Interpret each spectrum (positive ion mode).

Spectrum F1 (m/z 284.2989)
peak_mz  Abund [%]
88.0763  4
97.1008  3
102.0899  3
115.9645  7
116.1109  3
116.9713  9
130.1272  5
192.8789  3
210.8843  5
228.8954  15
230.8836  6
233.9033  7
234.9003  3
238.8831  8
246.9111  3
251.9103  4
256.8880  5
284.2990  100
Reads as inorganic or metal-containing ion. Estimated probability 0.80. RT = 510 s

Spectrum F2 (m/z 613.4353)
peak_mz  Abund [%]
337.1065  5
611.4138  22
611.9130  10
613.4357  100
Tentative composition C32H62NaO9+. Another ion of the same compound would help confirm this. RT = 511 s

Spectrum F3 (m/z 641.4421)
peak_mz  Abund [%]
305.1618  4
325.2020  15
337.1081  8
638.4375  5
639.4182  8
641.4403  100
Tentative formulas, best first: C39H61O7+, score 0.11. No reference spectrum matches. RT = 516 s

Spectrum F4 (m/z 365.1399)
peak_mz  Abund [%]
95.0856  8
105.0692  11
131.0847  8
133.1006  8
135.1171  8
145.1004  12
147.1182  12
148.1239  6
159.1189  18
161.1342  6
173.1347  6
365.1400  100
Tentative composition C20H22NaO5+. This scan alone may not settle the call. Estimated probability 0.80. RT = 523 s.
Peak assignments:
365.1400: C20H22NaO5+ (precursor)
161.1342: C12H17+
147.1182: C11H15+
135.1171: C10H15+
95.0856: C7H11+

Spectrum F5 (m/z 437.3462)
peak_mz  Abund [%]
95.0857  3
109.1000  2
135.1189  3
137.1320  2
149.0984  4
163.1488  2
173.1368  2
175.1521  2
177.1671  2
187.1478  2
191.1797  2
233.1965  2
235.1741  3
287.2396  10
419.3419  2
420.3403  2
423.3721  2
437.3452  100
Composition C30H45O2+; not identified further. Class: Prenol lipids. This scan alone may not settle the call. Estimated probability 0.96. RT = 534 s.
Peak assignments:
437.3452: C30H45O2+ (precursor)
287.2396: C20H31O+
191.1797: C14H23+
187.1478: C14H19+
163.1488: C12H19+
137.1320: C10H17+
109.1000: C8H13+
95.0857: C7H11+
Possible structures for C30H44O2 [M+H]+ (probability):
0.05 CC1CCC2(C)CCC3(C)C(=CC(=O)C4C5(C)C=CC(=O)C(C)(C)C5CCC43C)C2C1C (in silico)
0.05 CC1(C)CCC2(C)CCC3(C)C(=CC(=O)C4C5(C)C=CC(=O)C(C)(C)C5CCC43C)C2C1 (in silico)
0.90 not listed

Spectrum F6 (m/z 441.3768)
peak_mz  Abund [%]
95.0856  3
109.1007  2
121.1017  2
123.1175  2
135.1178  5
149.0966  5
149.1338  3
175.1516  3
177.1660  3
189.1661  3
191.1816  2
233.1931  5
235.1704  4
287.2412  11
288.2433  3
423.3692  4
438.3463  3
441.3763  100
Tentative composition C30H49O2+. This scan alone may not settle the call. Estimated probability 0.85. RT = 535 s.
Peak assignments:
441.3763: C30H49O2+ (precursor)
235.1704: C15H23O2+
191.1816: C14H23+
149.1338: C11H17+
149.0966: C10H13O+
135.1178: C10H15+
123.1175: C9H15+
121.1017: C9H13+
109.1007: C8H13+
95.0856: C7H11+
Possible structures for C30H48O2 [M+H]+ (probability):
0.12 11-oxo-alpha-amyrin, CC1CCC2(C)CCC3(C)C(=CC(=O)C4C5(C)CCC(O)C(C)(C)C5CCC43C)C2C1C
0.10 11-oxo-beta-amyrin, CC1(C)CCC2(C)CCC3(C)C(=CC(=O)C4C5(C)CCC(O)C(C)(C)C5CCC43C)C2C1
0.78 not listed

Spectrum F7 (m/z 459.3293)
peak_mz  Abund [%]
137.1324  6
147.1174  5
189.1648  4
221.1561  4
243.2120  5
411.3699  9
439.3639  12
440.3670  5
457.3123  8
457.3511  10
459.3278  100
Composition C30H44NaO2+; not identified further. Another ion of the same compound would help confirm this. RT = 537 s

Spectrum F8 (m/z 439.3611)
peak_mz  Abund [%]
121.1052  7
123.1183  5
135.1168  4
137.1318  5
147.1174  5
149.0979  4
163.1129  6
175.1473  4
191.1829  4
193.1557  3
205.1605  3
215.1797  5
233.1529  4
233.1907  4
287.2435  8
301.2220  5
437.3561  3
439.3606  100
Tentative composition C30H47O2+. Estimated probability 0.56. RT = 546 s.
Peak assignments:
233.1907: C16H25O+
233.1529: C15H21O2+
215.1797: C16H23+
205.1605: C14H21O+
175.1473: C13H19+
163.1129: C11H15O+
149.0979: C10H13O+
147.1174: C11H15+
137.1318: C10H17+
135.1168: C10H15+
123.1183: C9H15+

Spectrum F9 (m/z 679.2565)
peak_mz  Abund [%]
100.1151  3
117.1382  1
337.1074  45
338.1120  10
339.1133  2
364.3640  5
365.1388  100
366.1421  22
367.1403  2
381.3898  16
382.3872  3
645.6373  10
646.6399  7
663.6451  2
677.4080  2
Tentative formulas, best first: C40H39O10+, score 0.27; C33H43O15+, score 0.14. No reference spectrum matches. RT = 548 s

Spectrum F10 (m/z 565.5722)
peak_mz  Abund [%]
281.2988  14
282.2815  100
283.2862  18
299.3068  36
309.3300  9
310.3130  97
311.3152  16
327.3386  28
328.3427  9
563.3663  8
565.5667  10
Tentatively N-[2-(hexadecanoylamino)ethyl]octadecanamide, CCCCCCCCCCCCCCCCCC(=O)NCCNC(=O)CCCCCCCCCCCCCCC or a related isomer (C36H72N2O2, [M+H]+). This scan alone may not settle the call. Estimated probability 0.67. RT = 552 s.
Peak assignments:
565.5667: C36H73N2O2+ (precursor)
327.3386: C20H43N2O+
310.3130: C20H40NO+
309.3300: C20H41N2+
299.3068: C18H39N2O+
282.2815: C18H36NO+
Possible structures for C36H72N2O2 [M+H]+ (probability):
0.67 N-[2-(hexadecanoylamino)ethyl]octadecanamide, CCCCCCCCCCCCCCCCCC(=O)NCCNC(=O)CCCCCCCCCCCCCCC
0.33 not listed

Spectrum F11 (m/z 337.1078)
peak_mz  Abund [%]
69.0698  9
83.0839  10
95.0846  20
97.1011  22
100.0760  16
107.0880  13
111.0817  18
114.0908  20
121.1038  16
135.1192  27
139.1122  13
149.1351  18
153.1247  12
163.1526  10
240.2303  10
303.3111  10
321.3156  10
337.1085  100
Tentative composition C18H18NaO5+. This scan alone may not settle the call. RT = 553 s

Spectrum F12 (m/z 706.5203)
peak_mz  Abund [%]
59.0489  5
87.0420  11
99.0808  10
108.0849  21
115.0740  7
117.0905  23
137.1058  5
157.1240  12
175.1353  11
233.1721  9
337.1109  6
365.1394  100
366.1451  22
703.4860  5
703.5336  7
Tentative composition C41H73NO6P+. Another ion of the same compound would help confirm this. RT = 553 s

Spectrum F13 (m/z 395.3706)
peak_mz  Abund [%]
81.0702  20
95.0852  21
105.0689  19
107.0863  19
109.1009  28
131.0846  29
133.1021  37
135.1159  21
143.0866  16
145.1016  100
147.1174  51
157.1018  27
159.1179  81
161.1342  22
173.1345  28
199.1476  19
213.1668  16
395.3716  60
Tentative composition C29H47+. Class: Steroids and steroid derivatives. Estimated probability 0.88. RT = 554 s.
Peak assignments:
395.3716: C29H47+ (precursor)
199.1476: C15H19+
173.1345: C13H17+
161.1342: C12H17+
159.1179: C12H15+
157.1018: C12H13+
147.1174: C11H15+
145.1016: C11H13+
143.0866: C11H11+
135.1159: C10H15+
133.1021: C10H13+
131.0846: C10H11+
109.1009: C8H13+
107.0863: C8H11+
105.0689: C8H9+
95.0852: C7H11+
81.0702: C6H9+
Possible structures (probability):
0.19 Ikshusterol, CCC(CCC(C)C1CCC2C3C(O)C=C4CC(O)CCC4(C)C3CCC12C)C(C)C as [M+H-2H2O]+
0.04 Stigmast-4-ene-3,6-diol, CCC(CCC(C)C1CCC2C3CC(O)C4=CC(O)CCC4(C)C3CCC12C)C(C)C as [M+H-2H2O]+
0.04 CCC(CCC(C)C1CCC2C3C=CC4=CC=CCC4(C)C3CCC12C)C(C)C as [M+H]+
0.73 not listed

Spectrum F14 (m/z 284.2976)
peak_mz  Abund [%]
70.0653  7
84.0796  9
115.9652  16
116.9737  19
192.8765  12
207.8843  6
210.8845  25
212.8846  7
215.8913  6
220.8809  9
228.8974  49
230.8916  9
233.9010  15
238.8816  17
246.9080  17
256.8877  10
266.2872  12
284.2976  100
Reads as inorganic or metal-containing ion. Estimated probability 0.80. RT = 559 s

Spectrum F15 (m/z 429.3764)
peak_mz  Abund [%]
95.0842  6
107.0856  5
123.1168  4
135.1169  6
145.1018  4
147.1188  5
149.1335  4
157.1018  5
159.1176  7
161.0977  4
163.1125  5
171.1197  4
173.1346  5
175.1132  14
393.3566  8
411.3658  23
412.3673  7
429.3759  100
Tentatively CCC(CCC(C)C1CCC2C3C(=O)C=C4CC(O)CCC4(C)C3CCC12C)C(C)C or a related isomer (C29H48O2, [M+H]+). Class: Steroids and steroid derivatives. Estimated probability 0.51. RT = 564 s.
Peak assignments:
429.3759: C29H49O2+ (precursor)
411.3658: C29H47O+ (loss of H2O)
175.1132: C12H15O+
163.1125: C11H15O+
161.0977: C11H13O+
159.1176: C12H15+
157.1018: C12H13+
149.1335: C11H17+
145.1018: C11H13+
135.1169: C10H15+
123.1168: C9H15+
107.0856: C8H11+
95.0842: C7H11+
Possible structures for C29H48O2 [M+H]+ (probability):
0.24 CCC(CCC(C)C1CCC2C3C(=O)C=C4CC(O)CCC4(C)C3CCC12C)C(C)C
0.10 6alpha-hydroxystigmast-4-en-3-one, CCC(CCC(C)C1CCC2C3CC(O)C4=CC(=O)CCC4(C)C3CCC12C)C(C)C
0.05 CCC(CCC(C)C1CCC2C3C(C=O)=C4CC(O)CCC4(C)C3CCC12C)C(C)C
0.61 not listed

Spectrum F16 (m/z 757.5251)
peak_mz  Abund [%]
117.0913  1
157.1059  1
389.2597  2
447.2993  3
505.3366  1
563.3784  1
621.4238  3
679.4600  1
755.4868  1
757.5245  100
Tentative composition C42H75N2NaO6P+. Another ion of the same compound would help confirm this. Estimated probability 0.88. RT = 565 s.
Peak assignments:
757.5245: C42H75N2NaO6P+ (precursor)
117.0913: C6H13O2+

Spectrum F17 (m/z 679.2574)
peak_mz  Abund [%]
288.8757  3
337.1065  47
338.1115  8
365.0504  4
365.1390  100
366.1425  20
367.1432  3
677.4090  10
Tentative formulas, best first: C31H44NaO15+, score 0.15. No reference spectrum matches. RT = 595 s

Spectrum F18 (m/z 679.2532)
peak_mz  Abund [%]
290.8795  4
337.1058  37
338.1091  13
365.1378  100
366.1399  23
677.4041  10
Tentative formulas, best first: C40H39O10+, score 0.15. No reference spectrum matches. RT = 627 s

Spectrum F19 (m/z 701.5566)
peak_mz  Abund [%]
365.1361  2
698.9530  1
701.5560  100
Tentative composition C38H78NaO9+. Another ion of the same compound would help confirm this. RT = 630 s

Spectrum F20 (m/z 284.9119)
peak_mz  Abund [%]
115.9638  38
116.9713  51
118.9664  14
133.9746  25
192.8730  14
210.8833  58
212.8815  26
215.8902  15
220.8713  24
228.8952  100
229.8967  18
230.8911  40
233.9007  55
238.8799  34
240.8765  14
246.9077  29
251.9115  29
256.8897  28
Reads as inorganic or metal-containing ion. Estimated probability 0.80. RT = 635 s

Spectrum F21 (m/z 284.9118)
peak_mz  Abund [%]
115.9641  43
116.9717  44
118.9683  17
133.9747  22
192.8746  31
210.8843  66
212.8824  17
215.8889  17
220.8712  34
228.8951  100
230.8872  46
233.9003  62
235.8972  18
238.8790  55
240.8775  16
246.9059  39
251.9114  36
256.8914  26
Reads as inorganic or metal-containing ion. Estimated probability 0.80. RT = 666 s

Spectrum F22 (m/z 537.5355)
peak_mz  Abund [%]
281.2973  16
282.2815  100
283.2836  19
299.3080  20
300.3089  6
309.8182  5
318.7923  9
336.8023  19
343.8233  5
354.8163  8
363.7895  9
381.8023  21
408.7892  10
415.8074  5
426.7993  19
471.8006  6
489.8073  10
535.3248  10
Tentatively N-[2-(hexadecanoylamino)ethyl]hexadecanamide, CCCCCCCCCCCCCCCC(=O)NCCNC(=O)CCCCCCCCCCCCCCC or a related isomer (C34H68N2O2, [M+H]+). Class: Fatty Acyls. Estimated probability 0.65. RT = 678 s.
Peak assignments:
299.3080: C18H39N2O+
282.2815: C18H36NO+
281.2973: C18H37N2+
Possible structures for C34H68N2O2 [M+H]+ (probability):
0.65 N-[2-(hexadecanoylamino)ethyl]hexadecanamide, CCCCCCCCCCCCCCCC(=O)NCCNC(=O)CCCCCCCCCCCCCCC
0.35 not listed

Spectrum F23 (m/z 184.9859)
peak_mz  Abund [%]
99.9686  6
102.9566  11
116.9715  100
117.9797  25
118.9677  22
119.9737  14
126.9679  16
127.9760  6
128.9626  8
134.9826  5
Reads as inorganic or metal-containing ion. Estimated probability 0.80. RT = 678 s

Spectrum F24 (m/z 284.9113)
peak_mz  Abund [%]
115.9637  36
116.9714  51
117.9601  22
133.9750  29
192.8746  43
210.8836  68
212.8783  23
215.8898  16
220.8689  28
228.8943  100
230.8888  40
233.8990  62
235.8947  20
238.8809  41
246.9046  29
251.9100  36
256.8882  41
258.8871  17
Reads as inorganic or metal-containing ion. Estimated probability 0.80. RT = 699 s

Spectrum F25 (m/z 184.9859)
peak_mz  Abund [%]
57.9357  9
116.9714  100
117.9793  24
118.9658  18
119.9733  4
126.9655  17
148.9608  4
Reads as inorganic or metal-containing ion. Estimated probability 0.80. RT = 708 s

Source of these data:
Sample origin: Homo sapiens
Mass spectrometer: maXis
Preparation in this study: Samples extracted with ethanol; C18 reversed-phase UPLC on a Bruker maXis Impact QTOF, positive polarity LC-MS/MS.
Material: skin swab
Method: C18 RP-UPLC maXis Impact positive mode
Clinical group: healthy late preterm infant
Accession: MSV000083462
